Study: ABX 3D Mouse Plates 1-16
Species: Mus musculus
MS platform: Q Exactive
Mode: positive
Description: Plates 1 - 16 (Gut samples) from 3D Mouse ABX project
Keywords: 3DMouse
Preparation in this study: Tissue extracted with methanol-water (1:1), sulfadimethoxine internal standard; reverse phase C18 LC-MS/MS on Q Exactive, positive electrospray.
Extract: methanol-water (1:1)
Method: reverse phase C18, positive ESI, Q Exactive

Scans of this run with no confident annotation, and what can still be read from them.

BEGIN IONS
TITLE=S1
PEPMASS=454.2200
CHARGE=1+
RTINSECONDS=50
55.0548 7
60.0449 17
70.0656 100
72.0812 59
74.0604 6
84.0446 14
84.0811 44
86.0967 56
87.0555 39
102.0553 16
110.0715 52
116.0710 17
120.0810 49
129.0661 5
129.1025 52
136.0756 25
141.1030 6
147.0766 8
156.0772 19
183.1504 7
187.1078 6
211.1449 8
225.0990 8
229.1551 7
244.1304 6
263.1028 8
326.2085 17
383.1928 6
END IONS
By mass alone: 147.0766 C5H11N2O3+, 141.1030 C7H13N2O+, 129.0661 C5H9N2O2+, 120.0810 C8H10N+, 116.0710 C5H10NO2+, 110.0715 C5H8N3+, 102.0553 C4H8NO2+, 87.0555 C3H7N2O+, 86.0967 C5H12N+, 84.0811 C5H10N+, 84.0446 C4H6NO+, 74.0604 C3H8NO+, 72.0812 C4H10N+, 70.0656 C4H8N+, 60.0449 C2H6NO+, 55.0548 C4H7+. Often a marker: 120.0810 (phenylalanine immonium), 110.0715 (histidine immonium), 86.0967 (leucine or isoleucine immonium); isomers are possible. Formula: undetermined. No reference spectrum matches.

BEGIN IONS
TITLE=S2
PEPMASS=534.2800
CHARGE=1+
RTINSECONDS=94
56.0500 7 C3H6N+
70.0655 63 C4H8N+
72.0812 100 C4H10N+
74.0603 14 C3H8NO+
84.0447 14 C4H6NO+
84.0808 12 C5H10N+
86.0966 97 C5H12N+
87.1003 13
100.0169 7
101.0712 13 C4H9N2O+
110.0714 14 C5H8N3+
129.1024 15
130.0858 8 C6H12NO2+
136.0760 31 C8H10NO+
141.0660 9 C6H9N2O2+
147.0767 13 C5H11N2O3+
159.1133 8 C7H15N2O2+
173.0917 14 C7H13N2O3+
173.1288 31 C8H17N2O2+
185.0926 15 C8H13N2O3+
187.1085 16 C8H15N2O3+
201.0872 11 C8H13N2O4+
201.1232 14 C9H17N2O3+
203.0654 10 C5H9N5O4+•
217.0835 12
231.0978 11 C9H15N2O5+
243.1347 8 C11H19N2O4+
288.2027 8 C12H26N5O3+
END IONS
Ion C22H40N5O10+, likely [M+H]+ of C22H39N5O10; structure open.

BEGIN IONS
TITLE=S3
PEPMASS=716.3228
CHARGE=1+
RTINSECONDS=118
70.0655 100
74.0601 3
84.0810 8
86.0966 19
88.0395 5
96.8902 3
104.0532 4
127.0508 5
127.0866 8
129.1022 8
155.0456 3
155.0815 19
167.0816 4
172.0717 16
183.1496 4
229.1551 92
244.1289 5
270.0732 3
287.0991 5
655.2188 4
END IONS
By mass alone: 172.0717 C6H10N3O3+, 127.0866 C6H11N2O+, 88.0395 C3H6NO2+, 86.0966 C5H12N+, 84.0810 C5H10N+, 70.0655 C4H8N+. Often a marker: 86.0966 (leucine or isoleucine immonium), 70.0655 (proline immonium); isomers are possible. Formula: undetermined. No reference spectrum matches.

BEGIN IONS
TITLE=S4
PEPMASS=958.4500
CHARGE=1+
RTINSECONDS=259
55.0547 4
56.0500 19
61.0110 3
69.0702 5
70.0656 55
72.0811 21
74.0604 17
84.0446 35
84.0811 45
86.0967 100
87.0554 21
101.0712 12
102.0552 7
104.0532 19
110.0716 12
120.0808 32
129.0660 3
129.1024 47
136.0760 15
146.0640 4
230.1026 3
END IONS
By mass alone: 136.0760 C8H10NO+, 120.0808 C8H10N+, 110.0716 C5H8N3+, 102.0552 C4H8NO2+, 101.0712 C4H9N2O+, 87.0554 C3H7N2O+, 86.0967 C5H12N+, 84.0811 C5H10N+, 84.0446 C4H6NO+, 74.0604 C3H8NO+, 72.0811 C4H10N+, 70.0656 C4H8N+, 56.0500 C3H6N+. Often a marker: 120.0808 (phenylalanine immonium), 86.0967 (leucine or isoleucine immonium), 84.0811 (lysine or pipecolate immonium); isomers are possible. Formula: undetermined. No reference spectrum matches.

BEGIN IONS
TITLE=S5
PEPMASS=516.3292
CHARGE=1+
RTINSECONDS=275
59.0497 33 C3H7O+
69.0704 5 C5H9+
81.0703 9 C6H9+
86.0966 20 C5H12N+
95.0858 6 C7H11+
103.0755 5 C5H11O2+
105.0706 5 C8H9+
119.0859 5 C9H11+
126.0222 88
131.0703 46 C6H11O3+
132.0736 5
133.1010 7 C10H13+
159.1175 16 C12H15+
162.1127 100 C7H16NO3+
208.0640 17
209.1326 7 C16H17+
227.1438 6 C16H19O+
241.1960 7 C18H25+
275.0543 6
285.0760 7
313.1600 6
319.2411 18
337.2539 37
446.7654 6
462.2684 34
464.2837 26
492.9999 5
516.3303 68 C28H47NNaO6+ precursor
END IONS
Ion C28H47NNaO6+, likely [M+Na]+ of C28H47NO6; structure open. Likely class: Steroids and steroid derivatives. Another ion of the same compound would help confirm this.

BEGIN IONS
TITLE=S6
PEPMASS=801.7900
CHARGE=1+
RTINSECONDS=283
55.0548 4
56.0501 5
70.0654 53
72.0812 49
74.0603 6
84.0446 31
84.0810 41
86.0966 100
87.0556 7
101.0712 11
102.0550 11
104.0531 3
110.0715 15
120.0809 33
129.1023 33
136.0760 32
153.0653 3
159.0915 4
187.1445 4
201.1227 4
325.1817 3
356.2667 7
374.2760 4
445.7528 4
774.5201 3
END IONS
By mass alone: 136.0760 C8H10NO+, 120.0809 C8H10N+, 110.0715 C5H8N3+, 102.0550 C4H8NO2+, 101.0712 C4H9N2O+, 87.0556 C3H7N2O+, 86.0966 C5H12N+, 84.0810 C5H10N+, 84.0446 C4H6NO+, 74.0603 C3H8NO+, 72.0812 C4H10N+, 70.0654 C4H8N+. Often a marker: 136.0760 (tyrosine immonium), 120.0809 (phenylalanine immonium), 110.0715 (histidine immonium); isomers are possible. Formula: undetermined. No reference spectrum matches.

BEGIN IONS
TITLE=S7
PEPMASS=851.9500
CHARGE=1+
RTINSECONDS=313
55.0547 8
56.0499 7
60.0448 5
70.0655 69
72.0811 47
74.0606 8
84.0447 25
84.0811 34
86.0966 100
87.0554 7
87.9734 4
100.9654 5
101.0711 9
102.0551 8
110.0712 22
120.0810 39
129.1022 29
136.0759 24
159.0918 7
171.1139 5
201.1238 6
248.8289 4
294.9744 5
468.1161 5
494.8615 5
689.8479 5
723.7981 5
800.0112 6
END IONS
By mass alone: 159.0918 C10H11N2+, 136.0759 C8H10NO+, 120.0810 C8H10N+, 110.0712 C5H8N3+, 102.0551 C4H8NO2+, 101.0711 C4H9N2O+, 87.0554 C3H7N2O+, 86.0966 C5H12N+, 84.0811 C5H10N+, 84.0447 C4H6NO+, 74.0606 C3H8NO+, 72.0811 C4H10N+, 70.0655 C4H8N+, 56.0499 C3H6N+, 55.0547 C4H7+. Often a marker: 136.0759 (tyrosine immonium), 120.0810 (phenylalanine immonium), 110.0712 (histidine immonium); isomers are possible. Formula: undetermined. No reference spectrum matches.

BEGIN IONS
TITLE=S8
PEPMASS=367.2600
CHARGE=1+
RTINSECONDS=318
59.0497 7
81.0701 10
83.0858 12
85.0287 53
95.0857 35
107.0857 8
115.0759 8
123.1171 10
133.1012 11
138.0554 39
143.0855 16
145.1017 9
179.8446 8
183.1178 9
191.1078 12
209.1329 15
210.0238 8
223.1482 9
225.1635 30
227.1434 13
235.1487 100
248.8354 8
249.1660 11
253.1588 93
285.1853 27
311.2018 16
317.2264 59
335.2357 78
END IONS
By mass alone: 145.1017 C11H13+, 143.0855 C11H11+, 138.0554 C7H8NO2+, 133.1012 C10H13+, 123.1171 C9H15+, 115.0759 C6H11O2+, 107.0857 C8H11+, 95.0857 C7H11+, 85.0287 C4H5O2+, 83.0858 C6H11+, 81.0701 C6H9+, 59.0497 C3H7O+. Formula: undetermined. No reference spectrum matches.

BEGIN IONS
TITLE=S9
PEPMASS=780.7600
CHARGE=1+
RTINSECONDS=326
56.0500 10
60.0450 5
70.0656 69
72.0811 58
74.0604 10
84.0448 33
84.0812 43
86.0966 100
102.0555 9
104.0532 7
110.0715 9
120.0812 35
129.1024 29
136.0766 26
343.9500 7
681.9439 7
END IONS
By mass alone: 136.0766 C8H10NO+, 120.0812 C8H10N+, 110.0715 C5H8N3+, 102.0555 C4H8NO2+, 86.0966 C5H12N+, 84.0812 C5H10N+, 84.0448 C4H6NO+, 74.0604 C3H8NO+, 72.0811 C4H10N+, 70.0656 C4H8N+, 60.0450 C2H6NO+, 56.0500 C3H6N+. Often a marker: 136.0766 (tyrosine immonium), 120.0812 (phenylalanine immonium), 86.0966 (leucine or isoleucine immonium); isomers are possible. Formula: undetermined. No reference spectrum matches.

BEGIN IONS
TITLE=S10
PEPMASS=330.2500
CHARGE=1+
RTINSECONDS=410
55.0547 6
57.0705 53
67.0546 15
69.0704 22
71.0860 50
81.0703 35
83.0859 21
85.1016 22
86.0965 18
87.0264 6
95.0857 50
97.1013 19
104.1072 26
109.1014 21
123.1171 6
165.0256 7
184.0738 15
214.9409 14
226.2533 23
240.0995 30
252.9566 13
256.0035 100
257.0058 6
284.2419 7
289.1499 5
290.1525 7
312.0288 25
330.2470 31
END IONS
By mass alone: 123.1171 C9H15+, 109.1014 C8H13+, 104.1072 C5H14NO+, 97.1013 C7H13+, 95.0857 C7H11+, 86.0965 C5H12N+, 85.1016 C6H13+, 83.0859 C6H11+, 81.0703 C6H9+, 71.0860 C5H11+, 69.0704 C5H9+, 67.0546 C5H7+, 57.0705 C4H9+, 55.0547 C4H7+. Often a marker: 104.1072 (choline); isomers are possible. Formula: undetermined. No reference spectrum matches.

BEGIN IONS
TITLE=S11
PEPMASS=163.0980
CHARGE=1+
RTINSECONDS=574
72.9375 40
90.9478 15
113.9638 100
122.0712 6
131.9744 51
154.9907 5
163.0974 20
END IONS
Ion formula probably C8H11N4+. The call may need more than this one scan. Much of the strong signal is not assigned to this ion.
